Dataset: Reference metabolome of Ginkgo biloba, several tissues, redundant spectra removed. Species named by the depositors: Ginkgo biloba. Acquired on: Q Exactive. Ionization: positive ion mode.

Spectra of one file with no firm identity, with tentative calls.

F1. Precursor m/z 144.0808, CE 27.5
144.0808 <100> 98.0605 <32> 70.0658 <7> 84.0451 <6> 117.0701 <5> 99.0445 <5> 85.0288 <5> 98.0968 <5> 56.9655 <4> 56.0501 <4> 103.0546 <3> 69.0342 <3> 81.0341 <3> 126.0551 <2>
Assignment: Ion formula probably C10H10N+. This spectrum alone may not be enough to confirm it.

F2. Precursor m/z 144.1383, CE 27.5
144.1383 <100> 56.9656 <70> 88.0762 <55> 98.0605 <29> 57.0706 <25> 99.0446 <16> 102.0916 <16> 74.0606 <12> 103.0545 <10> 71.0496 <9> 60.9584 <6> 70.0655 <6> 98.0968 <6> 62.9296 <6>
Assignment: Likely formula C8H17NO ([M+H]+, ion C8H18NO+).

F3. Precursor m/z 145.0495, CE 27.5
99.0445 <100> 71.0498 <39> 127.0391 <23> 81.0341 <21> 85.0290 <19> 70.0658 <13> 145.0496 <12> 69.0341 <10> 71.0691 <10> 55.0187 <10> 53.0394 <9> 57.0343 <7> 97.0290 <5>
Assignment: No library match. No formula scored well. Mass differences fit H2O to 127.0391, CH2O2 to 99.0445, CH2O2 + H2O to 81.0341, C2H2O3 to 71.0498. Fragments with one fitting formula: 127.0391 C6H7O3+, 99.0445 C5H7O2+, 85.0290 C4H5O2+, 81.0341 C5H5O+.

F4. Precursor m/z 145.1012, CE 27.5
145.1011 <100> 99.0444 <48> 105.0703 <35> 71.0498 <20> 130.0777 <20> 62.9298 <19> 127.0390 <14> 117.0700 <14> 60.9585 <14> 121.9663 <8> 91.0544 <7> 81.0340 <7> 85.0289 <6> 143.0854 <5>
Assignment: Ion formula probably C11H13+.

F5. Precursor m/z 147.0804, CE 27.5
91.0547 <100>[C7H7+ (C3H4O lost)] 119.0857 <98>[C9H11+ (CO lost)] 117.0701 <29>[C9H9+ (CH2O lost)] 147.0803 <24>[precursor] 105.0705 <7>[C8H9+ (C2H2O lost)] 103.0549 <7>[C8H7+ (C2H4O lost)] 55.0186 <5>[C3H3O+ (C7H8 lost)] 79.0550 <5>[C6H7+ (C4H4O lost)] 119.0497 <4>[C8H7O+ (C2H4 lost)] 115.0546 <4> 95.0499 <4> 104.0630 <3> 132.0579 <3>
Assignment: [M+H-H2O]+ of C10H12O2; best candidate, uncertain: 2,4,6-trimethylbenzoic acid, Cc1cc(C)c(C(=O)O)c(C)c1. Likely class: Benzene and substituted derivatives. (p = 0.52).
Possible structures for C10H12O2 [M+H-H2O]+ (probability): 0.52 2,4,6-trimethylbenzoic acid, Cc1cc(C)c(C(=O)O)c(C)c1; 0.48 none of these

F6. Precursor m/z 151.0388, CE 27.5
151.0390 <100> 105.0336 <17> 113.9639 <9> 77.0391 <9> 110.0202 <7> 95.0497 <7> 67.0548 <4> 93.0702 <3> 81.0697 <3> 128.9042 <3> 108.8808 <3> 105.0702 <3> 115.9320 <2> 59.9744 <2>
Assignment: Likely formula C8H6O3 ([M+H]+, ion C8H7O3+).

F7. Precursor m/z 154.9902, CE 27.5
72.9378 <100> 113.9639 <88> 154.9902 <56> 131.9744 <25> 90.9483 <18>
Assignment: Reads as inorganic or metal-containing ion. (p = 0.80)

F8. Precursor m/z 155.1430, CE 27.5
71.0498 <100>[C4H7O+ (C6H12 lost)] 72.9378 <92> 155.1430 <87>[precursor] 81.0705 <86>[C6H9+ (C4H10O lost)] 113.9639 <84> 95.0859 <63>[C7H11+ (C3H8O lost)] 85.1019 <40>[C6H13+ (C4H6O lost)] 67.0551 <39>[C5H7+ (C5H12O lost)] 71.0862 <38>[C5H11+ (C5H8O lost)] 109.0651 <34> 90.9484 <26> 99.0811 <25>[C6H11O+ (C4H8 lost)] 114.0920 <23> 113.0969 <22>[C7H13O+ (C3H6 lost)]
Assignment: Ion formula probably C10H19O+. This spectrum alone may not be enough to confirm it. (p = 0.84)

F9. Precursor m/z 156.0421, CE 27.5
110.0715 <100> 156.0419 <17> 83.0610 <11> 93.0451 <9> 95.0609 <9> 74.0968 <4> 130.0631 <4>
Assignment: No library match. No formula scored well. Fragments with one fitting formula: 93.0451 C5H5N2+.

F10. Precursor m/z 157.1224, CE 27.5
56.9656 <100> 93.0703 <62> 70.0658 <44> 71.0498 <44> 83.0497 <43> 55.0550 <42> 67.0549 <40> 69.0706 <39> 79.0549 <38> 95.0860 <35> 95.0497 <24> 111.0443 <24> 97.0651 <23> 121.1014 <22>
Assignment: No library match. No formula scored well. Mass differences fit 2 H2O to 121.1014. Fragments with one fitting formula: 97.0651 C6H9O+, 95.0860 C7H11+, 83.0497 C5H7O+.

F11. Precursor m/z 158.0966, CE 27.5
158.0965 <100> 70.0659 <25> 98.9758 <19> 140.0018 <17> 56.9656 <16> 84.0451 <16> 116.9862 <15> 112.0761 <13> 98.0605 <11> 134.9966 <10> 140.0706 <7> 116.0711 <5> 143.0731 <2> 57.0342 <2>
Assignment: Ion formula probably C11H12N+.

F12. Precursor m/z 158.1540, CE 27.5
158.1540 <100>[precursor] 102.0918 <57>[C5H12NO+ (C4H8 lost)] 57.0707 <23>[C4H9+ (C5H11NO lost)] 58.1922 <2> 75.6086 <2> 50.4944 <2> 61.7449 <2> 63.6216 <2>
Assignment: Likely formula C9H19NO ([M+H]+, ion C9H20NO+). (p = 0.98)

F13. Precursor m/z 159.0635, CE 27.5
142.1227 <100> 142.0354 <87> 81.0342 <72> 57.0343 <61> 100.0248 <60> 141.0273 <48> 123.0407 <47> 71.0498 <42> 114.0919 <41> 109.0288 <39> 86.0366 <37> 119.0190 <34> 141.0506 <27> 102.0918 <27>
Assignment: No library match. No formula scored well.

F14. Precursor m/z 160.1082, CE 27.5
160.1082 <100>[precursor] 87.0446 <94>[C4H7O2+ (C2H7N3 lost)] 86.0606 <55>[C4H8NO+ (C2H6N2O lost)] 57.0456 <43>[C2H5N2+ (C4H9NO2 lost)] 114.0918 <35> 104.0710 <31>[C4H10NO2+ (C2H4N2 lost)] 96.0812 <21> 74.0720 <21> 125.0711 <18>[C6H9N2O+ (H2O + NH3 lost)] 142.0869 <17> 70.0657 <15>[C4H8N+ (C2H6N2O2 lost)] 69.0341 <10>[C4H5O+ (C2H9N3O lost)] 114.0552 <9>[C5H8NO2+ (CH6N2 lost)] 100.0762 <8>[C5H10NO+ (CH4N2O lost)]
Assignment: [M+H]+ of C6H13N3O2; best candidate, uncertain: 4-[(N'-methylcarbamimidoyl)amino]butanoic acid, CN=C(N)NCCCC(=O)O. (p = 0.57).
Possible structures for C6H13N3O2 [M+H]+ (probability): 0.57 4-[(N'-methylcarbamimidoyl)amino]butanoic acid, CN=C(N)NCCCC(=O)O; 0.43 none of these

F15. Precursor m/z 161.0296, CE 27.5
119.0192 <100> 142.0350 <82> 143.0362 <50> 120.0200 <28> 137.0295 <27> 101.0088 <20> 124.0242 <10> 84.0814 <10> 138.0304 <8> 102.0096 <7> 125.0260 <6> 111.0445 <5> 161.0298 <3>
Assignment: Likely magnesium adduct ion: MgC4H9O5+. (p = 0.83)

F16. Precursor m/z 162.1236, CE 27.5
70.0658 <100>[C4H8N+ (C2H8N2O2 lost)] 112.0872 <11>[C5H10N3+ (CH6O2 lost)] 85.0653 <9>[C5H9O+ (CH7N3O lost)] 130.0976 <3> 144.1132 <3>
Assignment: Likely formula C6H15N3O2 ([M+H]+, ion C6H16N3O2+). (p = 0.73)

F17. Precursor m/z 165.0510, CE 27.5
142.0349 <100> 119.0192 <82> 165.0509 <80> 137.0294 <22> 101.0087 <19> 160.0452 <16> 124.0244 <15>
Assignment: Likely magnesium adduct ion: MgC6H9N2O2+. (p = 0.94)

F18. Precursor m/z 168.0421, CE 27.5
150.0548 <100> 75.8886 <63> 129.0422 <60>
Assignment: Ion formula probably C4H11NO4P+. Some main peaks are unassigned, so the spectrum may be mixed.

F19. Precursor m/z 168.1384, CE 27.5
168.1383 <100>[precursor] 70.0658 <82>[C4H8N+ (C6H10O lost)] 81.0705 <79>[C6H9+ (C4H9NO lost)] 91.0547 <70>[C7H7+ (C3H11NO lost)] 67.0549 <24>[C5H7+ (C5H11NO lost)] 151.1116 <19>[C10H15O+ (NH3 lost)] 109.0651 <12>[C7H9O+ (C3H9N lost)] 79.0547 <10>[C6H7+ (C4H11NO lost)] 55.0549 <9>[C4H7+ (C6H11NO lost)] 105.0701 <9>[C8H9+ (C2H9NO lost)] 133.1011 <9>[C10H13+ (H2O + NH3 lost)] 123.1172 <8>[C9H15+ (CH3NO lost)] 95.0859 <7>[C7H11+ (C3H7NO lost)] 150.1276 <6>[C10H16N+ (H2O lost)]
Assignment: Likely formula C10H17NO ([M+H]+, ion C10H18NO+). (p = 0.80)

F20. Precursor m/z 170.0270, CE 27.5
170.0270 <100>[precursor] 80.0501 <13>[C5H6N+ (C2H2O2S lost)] 65.0393 <8>[C5H5+ (C2H3NO2S lost)] 97.0110 <7>[C5H5S+ (C2H3NO2 lost)] 82.9955 <6>[C4H3S+ (C3H5NO2 lost)] 91.0421 <5>[C6H5N+•] 84.0449 <3>[C4H6NO+ (C3H2OS lost)] 124.0757 <3> 152.0425 <2> 152.0706 <2> 66.0470 <2> 96.0812 <2> 96.0449 <1>[C5H6NO+ (C2H2OS lost)] 142.0863 <1>
Assignment: Likely formula C7H7NO2S ([M+H]+, ion C7H8NO2S+). (p = 0.84)

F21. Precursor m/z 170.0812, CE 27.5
152.0707 <100>[C8H10NO2+ (H2O lost)] 124.0871 <57> 170.0810 <52>[precursor] 96.0687 <46> 134.0601 <45>[C8H8NO+ (2 H2O lost)] 124.0760 <44>[C7H10NO+ (CH2O2 lost)] 109.0763 <39> 84.0449 <30>[C4H6NO+ (C4H6O2 lost)] 96.0812 <25>[C6H10N+ (C2H2O3 lost)] 110.0605 <16>[C6H8NO+ (C2H4O2 lost)] 142.0866 <13>[C7H12NO2+ (CO lost)] 97.0763 <12> 126.1029 <10> 123.0680 <10>[C7H9NO+•]
Assignment: Likely formula C8H11NO3 ([M+H]+, ion C8H12NO3+). (p = 0.81).
Possible structures for C8H11NO3 [M+H]+ (probability): 0.26 pyridoxine, Cc1ncc(CO)c(CO)c1O; 0.04 Melanoxadin, CC(O)C(O)C=Cc1cocn1; 0.03 CC(O)C=C1C=NC(C(=O)O)C1 (in silico); 0.67 none of these

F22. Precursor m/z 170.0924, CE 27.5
96.0687 <100> 124.0871 <92>[C6H10N3+ (CH2O2 lost)] 109.0764 <76>[C6H9N2+ (CH3NO2 lost)] 170.0926 <72>[precursor] 97.0765 <26>[C5H9N2+ (C2H3NO2 lost)] 83.0609 <23>[C4H7N2+ (C3H5NO2 lost)] 126.1027 <22>[C6H12N3+ (CO2 lost)] 95.0608 <16>[C5H7N2+ (C2H5NO2 lost)] 152.0707 <12> 134.0602 <8> 68.0501 <8>[C4H6N+ (C3H6N2O2 lost)] 125.0710 <7>[C6H9N2O+ (CH3NO lost)] 84.0449 <6>[C4H6NO+ (C3H6N2O lost)] 153.0663 <5>[C7H9N2O2+ (NH3 lost)]
Assignment: [M+H]+ of C7H11N3O2; best candidate, uncertain: 3-methylhistidine, Cn1cncc1CC(N)C(=O)O. Likely class: Carboxylic acids and derivatives. (p = 0.59).
Possible structures for C7H11N3O2 [M+H]+ (probability): 0.59 3-methylhistidine, Cn1cncc1CC(N)C(=O)O; 0.19 1-Methyl-L-histidine, Cn1cnc(CC(N)C(=O)O)c1; 0.22 none of these

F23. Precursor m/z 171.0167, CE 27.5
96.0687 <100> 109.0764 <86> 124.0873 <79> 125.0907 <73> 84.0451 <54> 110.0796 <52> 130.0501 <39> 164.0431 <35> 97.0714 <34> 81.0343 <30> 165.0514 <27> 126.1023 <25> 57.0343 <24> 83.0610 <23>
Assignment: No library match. No formula scored well.

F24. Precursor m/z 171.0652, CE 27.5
111.0443 <100>[C6H7O2+ (C2H4O2 lost)] 139.0389 <24>[C7H7O3+ (CH4O lost)] 84.0449 <18> 171.0653 <14>[precursor] 83.0497 <12>[C5H7O+ (C3H4O3 lost)] 65.0393 <9>[C5H5+ (C3H6O4 lost)] 130.0498 <7> 68.0264 <5> 79.0183 <5>[C5H3O+ (C3H8O3 lost)] 55.0551 <3>
Assignment: Likely formula C8H10O4 ([M+H]+, ion C8H11O4+). (p = 0.85)

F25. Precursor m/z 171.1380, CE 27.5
84.0450 <100> 81.0705 <78>[C6H9+ (C4H10O2 lost)] 107.0859 <65>[C8H11+ (C2H8O2 lost)] 93.0704 <58>[C7H9+ (C3H10O2 lost)] 130.0500 <47> 135.1168 <46>[C10H15+ (2 H2O lost)] 71.0498 <26>[C4H7O+ (C6H12O lost)] 109.1015 <22>[C8H13+ (C2H6O2 lost)] 79.0549 <22>[C6H7+ (C4H12O2 lost)] 69.0706 <18>[C5H9+ (C5H10O2 lost)] 153.1273 <14>[C10H17O+ (H2O lost)] 73.0656 <14>[C4H9O+ (C6H10O lost)] 91.0547 <11>[C7H7+ (C3H12O2 lost)] 95.0861 <11>[C7H11+ (C3H8O2 lost)]
Assignment: Likely formula C10H18O2 ([M+H]+, ion C10H19O2+). (p = 0.92)

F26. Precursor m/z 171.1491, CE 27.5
72.0450 <100>[C3H6NO+ (C6H13N lost)] 89.0714 <85>[C3H9N2O+ (C6H10 lost)] 171.1491 <67>[precursor] 84.0449 <30>[C4H6NO+ (C5H13N lost)] 83.0861 <27>[C6H11+ (C3H8N2O lost)] 55.0550 <13>[C4H7+ (C5H12N2O lost)] 130.0500 <13>
Assignment: [M+H]+ of C9H18N2O; best candidate, uncertain: 3-Cyclohexyl-1,1-dimethylurea, CN(C)C(=O)NC1CCCCC1. (p = 0.59).
Possible structures for C9H18N2O [M+H]+ (probability): 0.59 3-Cyclohexyl-1,1-dimethylurea, CN(C)C(=O)NC1CCCCC1; 0.10 N,N,4,4,6-pentamethyl-5,6-dihydro-1,3-oxazin-2-amine, CC1CC(C)(C)N=C(N(C)C)O1; 0.31 none of these

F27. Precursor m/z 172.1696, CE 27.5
172.1695 <100>[precursor] 116.1072 <33>[C6H14NO+ from *N(CCCC)C(C)=O] 60.0452 <25>[C2H6NO+ (C8H16 lost)] 130.1592 <24>[C8H20N+ (C2H2O lost)] 57.0707 <13>[C4H9+ from *CCCC] 74.0970 <7>[C4H12N+ (C6H10O lost)] 56.9654 <4> 126.0914 <2> 84.0447 <2> 85.0478 <2> 156.1019 <1> 57.0341 <1> 85.0288 <1> 58.0264 <1>
Assignment: [M+H]+ of C10H21NO, probably N,N-Dibutylacetamide, CCCCN(CCCC)C(C)=O. (p = 0.70).
Possible structures for C10H21NO [M+H]+ (probability): 0.70 N,N-Dibutylacetamide, CCCCN(CCCC)C(C)=O; 0.30 none of these

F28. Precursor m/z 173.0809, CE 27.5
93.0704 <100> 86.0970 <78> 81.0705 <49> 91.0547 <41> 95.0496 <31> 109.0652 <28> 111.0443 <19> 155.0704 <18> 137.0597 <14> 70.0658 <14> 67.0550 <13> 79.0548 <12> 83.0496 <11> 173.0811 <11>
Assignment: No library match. No formula scored well. Mass differences fit H2O to 155.0704, 2 H2O to 137.0597, CH2O2 + H2O to 109.0652. Fragments with one fitting formula: 155.0704 C8H11O3+, 111.0443 C6H7O2+, 109.0652 C7H9O+, 95.0496 C6H7O+, 93.0704 C7H9+, 83.0496 C5H7O+, 81.0705 C6H9+, 79.0548 C6H7+.

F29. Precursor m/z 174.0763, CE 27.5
128.0708 <100>[C6H10NO2+ (CH2O2 lost)] 70.0658 <78>[C4H8N+ (C3H4O4 lost)] 86.0606 <54>[C4H8NO+ (C3H4O3 lost)] 114.0553 <40>[C5H8NO2+ (C2H4O2 lost)] 156.0651 <26>[C7H10NO3+ (H2O lost)] 174.0764 <24>[precursor] 150.9688 <22> 155.9740 <22> 111.9845 <20> 128.1072 <19> 84.0451 <18>[C4H6NO+ (C3H6O3 lost)] 82.0657 <17>[C5H8N+ (C2H4O4 lost)] 70.9585 <16> 110.0606 <16>[C6H8NO+ (CH2O2 + H2O lost)]
Assignment: Likely formula C7H11NO4 ([M+H]+, ion C7H12NO4+). (p = 0.79)
